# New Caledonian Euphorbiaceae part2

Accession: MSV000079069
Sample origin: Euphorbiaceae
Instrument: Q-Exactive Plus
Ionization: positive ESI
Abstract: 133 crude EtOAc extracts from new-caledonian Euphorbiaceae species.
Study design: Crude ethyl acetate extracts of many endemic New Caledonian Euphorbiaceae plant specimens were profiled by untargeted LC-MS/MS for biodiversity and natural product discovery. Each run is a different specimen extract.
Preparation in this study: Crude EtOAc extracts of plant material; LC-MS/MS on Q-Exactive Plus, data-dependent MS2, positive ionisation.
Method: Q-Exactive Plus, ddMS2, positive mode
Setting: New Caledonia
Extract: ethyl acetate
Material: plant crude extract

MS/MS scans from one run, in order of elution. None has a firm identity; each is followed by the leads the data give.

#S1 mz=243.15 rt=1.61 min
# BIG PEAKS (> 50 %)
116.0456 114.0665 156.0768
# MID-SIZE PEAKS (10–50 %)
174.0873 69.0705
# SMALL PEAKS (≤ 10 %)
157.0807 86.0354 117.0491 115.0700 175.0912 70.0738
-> By mass alone: 69.0705 C5H9+.

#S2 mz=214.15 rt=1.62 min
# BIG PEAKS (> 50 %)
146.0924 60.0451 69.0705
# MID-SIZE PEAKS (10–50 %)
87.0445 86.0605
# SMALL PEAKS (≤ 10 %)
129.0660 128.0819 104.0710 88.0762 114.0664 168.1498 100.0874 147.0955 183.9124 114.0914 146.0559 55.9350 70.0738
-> Not annotated.

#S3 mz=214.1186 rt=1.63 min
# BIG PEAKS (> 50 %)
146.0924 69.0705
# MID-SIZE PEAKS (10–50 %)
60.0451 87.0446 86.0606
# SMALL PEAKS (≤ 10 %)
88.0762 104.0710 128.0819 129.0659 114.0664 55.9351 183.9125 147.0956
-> By mass alone: 146.0924 C5H12N3O2+, 129.0659 C5H9N2O2+, 128.0819 C5H10N3O+, 114.0664 C4H8N3O+, 104.0710 C4H10NO2+, 88.0762 C4H10NO+, 87.0446 C4H7O2+, 86.0606 C4H8NO+, 69.0705 C5H9+, 60.0451 C2H6NO+.

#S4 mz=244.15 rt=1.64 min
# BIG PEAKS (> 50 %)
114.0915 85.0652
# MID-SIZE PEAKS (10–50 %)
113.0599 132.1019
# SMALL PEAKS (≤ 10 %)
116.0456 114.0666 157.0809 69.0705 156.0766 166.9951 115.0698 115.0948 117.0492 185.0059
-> By mass alone: 132.1019 C6H14NO2+, 114.0915 C6H12NO+, 114.0666 C4H8N3O+, 85.0652 C5H9O+.

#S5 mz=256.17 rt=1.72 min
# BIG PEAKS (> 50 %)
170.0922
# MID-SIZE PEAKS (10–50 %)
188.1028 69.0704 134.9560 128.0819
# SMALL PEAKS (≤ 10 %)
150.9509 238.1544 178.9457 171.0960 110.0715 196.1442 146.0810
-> By mass alone: 69.0704 C5H9+.

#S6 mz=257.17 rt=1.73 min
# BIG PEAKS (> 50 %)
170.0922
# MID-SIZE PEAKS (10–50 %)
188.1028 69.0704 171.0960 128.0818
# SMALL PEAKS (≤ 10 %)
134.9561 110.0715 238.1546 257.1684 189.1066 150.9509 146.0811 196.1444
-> By mass alone: 170.0922 C7H12N3O2+, 69.0704 C5H9+.

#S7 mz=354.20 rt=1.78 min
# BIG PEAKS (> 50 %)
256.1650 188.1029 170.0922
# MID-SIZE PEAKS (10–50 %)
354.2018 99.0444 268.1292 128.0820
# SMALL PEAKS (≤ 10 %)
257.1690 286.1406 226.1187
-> By mass alone: 170.0922 C7H12N3O2+, 128.0820 C5H10N3O+, 99.0444 C5H7O2+.

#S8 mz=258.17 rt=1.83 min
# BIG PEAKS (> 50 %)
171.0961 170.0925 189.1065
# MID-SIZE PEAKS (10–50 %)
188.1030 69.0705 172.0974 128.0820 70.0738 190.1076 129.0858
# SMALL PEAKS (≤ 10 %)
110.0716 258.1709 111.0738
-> By mass alone: 110.0716 C5H8N3+, 69.0705 C5H9+.

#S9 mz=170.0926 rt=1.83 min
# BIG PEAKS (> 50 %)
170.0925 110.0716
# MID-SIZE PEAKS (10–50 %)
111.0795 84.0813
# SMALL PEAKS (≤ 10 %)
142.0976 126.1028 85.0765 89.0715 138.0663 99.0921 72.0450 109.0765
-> By mass alone: 142.0976 C6H12N3O+, 126.1028 C6H12N3+, 110.0716 C5H8N3+, 89.0715 C3H9N2O+, 85.0765 C4H9N2+, 84.0813 C5H10N+.

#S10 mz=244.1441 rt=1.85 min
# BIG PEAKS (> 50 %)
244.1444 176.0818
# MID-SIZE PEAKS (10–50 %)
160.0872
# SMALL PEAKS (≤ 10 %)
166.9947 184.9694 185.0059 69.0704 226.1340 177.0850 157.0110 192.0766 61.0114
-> By mass alone: 160.0872 C9H10N3+, 69.0704 C5H9+.

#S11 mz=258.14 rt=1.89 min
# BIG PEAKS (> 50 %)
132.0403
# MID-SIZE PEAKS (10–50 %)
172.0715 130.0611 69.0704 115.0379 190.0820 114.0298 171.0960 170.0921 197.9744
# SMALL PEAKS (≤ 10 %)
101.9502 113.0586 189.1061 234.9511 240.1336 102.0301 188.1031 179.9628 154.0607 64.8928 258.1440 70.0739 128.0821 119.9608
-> Unknown.

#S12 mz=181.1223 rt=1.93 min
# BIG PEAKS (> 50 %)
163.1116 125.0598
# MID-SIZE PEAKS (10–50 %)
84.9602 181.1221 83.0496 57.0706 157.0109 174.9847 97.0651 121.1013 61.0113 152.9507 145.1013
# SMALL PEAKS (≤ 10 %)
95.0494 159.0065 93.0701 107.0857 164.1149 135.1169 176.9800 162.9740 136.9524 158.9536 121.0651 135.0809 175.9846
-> By mass alone: 125.0598 C7H9O2+, 107.0857 C8H11+, 97.0651 C6H9O+, 95.0494 C6H7O+, 93.0701 C7H9+, 83.0496 C5H7O+, 57.0706 C4H9+.

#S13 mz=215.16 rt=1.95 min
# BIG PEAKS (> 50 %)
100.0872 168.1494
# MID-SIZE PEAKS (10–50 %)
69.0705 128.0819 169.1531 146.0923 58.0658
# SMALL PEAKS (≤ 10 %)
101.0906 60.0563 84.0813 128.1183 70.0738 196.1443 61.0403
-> By mass alone: 128.1183 C6H14N3+, 128.0819 C5H10N3O+, 100.0872 C4H10N3+, 84.0813 C5H10N+, 69.0705 C5H9+, 58.0658 C3H8N+.

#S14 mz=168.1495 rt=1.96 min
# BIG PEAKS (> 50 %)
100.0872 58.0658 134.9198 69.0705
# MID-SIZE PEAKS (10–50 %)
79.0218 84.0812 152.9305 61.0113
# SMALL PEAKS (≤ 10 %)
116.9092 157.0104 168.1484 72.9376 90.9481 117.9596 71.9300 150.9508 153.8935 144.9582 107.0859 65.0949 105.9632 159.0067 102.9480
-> By mass alone: 100.0872 C4H10N3+, 84.0812 C5H10N+, 69.0705 C5H9+, 58.0658 C3H8N+.

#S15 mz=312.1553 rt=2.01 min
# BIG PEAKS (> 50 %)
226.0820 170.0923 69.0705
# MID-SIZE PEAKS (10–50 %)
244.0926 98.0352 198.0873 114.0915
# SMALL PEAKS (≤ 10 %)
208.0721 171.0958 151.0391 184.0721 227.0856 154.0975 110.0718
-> By mass alone: 170.0923 C7H12N3O2+, 114.0915 C6H12NO+, 98.0352 C3H4N3O+, 69.0705 C5H9+.

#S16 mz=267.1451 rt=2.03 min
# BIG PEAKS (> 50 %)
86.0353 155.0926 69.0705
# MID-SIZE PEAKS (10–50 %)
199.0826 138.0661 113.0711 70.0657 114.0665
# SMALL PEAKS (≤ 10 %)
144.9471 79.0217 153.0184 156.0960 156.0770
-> By mass alone: 155.0926 C6H11N4O+, 138.0661 C6H8N3O+, 114.0665 C4H8N3O+, 113.0711 C5H9N2O+, 70.0657 C4H8N+, 69.0705 C5H9+.

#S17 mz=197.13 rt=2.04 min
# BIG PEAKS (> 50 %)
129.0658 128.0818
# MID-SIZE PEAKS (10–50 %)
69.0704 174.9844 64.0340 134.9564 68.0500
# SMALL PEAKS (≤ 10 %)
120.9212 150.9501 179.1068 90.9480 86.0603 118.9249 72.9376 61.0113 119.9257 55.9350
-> By mass alone: 129.0658 C5H9N2O2+, 86.0603 C4H8NO+, 69.0704 C5H9+, 68.0500 C4H6N+.

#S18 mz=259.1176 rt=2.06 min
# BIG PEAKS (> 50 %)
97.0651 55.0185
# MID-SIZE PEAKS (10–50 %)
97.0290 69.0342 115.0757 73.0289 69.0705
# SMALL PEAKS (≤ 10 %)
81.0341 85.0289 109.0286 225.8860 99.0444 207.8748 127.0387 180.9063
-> By mass alone: 115.0757 C6H11O2+, 109.0286 C6H5O2+, 99.0444 C5H7O2+, 97.0651 C6H9O+, 97.0290 C5H5O2+, 85.0289 C4H5O2+, 81.0341 C5H5O+, 73.0289 C3H5O2+, 69.0705 C5H9+, 69.0342 C4H5O+, 55.0185 C3H3O+.

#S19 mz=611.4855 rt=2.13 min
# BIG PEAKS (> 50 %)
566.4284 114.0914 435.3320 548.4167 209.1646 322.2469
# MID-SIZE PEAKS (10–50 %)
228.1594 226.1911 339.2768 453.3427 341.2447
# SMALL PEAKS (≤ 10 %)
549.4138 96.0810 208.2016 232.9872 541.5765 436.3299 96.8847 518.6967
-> By mass alone: 114.0914 C6H12NO+, 96.0810 C6H10N+.
